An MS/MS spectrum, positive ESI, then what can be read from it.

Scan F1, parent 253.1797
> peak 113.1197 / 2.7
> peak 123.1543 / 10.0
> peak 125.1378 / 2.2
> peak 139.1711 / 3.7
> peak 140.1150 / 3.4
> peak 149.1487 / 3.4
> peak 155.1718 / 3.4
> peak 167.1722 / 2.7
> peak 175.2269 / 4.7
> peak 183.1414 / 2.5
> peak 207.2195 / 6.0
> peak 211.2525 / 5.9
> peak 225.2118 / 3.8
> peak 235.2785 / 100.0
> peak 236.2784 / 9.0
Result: Composition C15H25O3+; not identified further. This scan alone may not settle the call. Some main peaks are unassigned, so the spectrum may be mixed. Retention time: 6.9 min.

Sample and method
Organism: Homo sapiens
Mass spectrometer: LTQ Orbitrap Velos
Preparation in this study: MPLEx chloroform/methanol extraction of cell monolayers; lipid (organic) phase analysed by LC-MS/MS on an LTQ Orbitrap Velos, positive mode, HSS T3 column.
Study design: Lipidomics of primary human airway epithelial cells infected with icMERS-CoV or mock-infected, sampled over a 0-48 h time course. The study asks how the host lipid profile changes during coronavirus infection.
Sample: method: lipidomics LC-MS/MS positive mode, HSS T3 column, LTQ Orbitrap Velos; treatment: mock infection; material: primary human airway epithelial cells; time: 24 h
Data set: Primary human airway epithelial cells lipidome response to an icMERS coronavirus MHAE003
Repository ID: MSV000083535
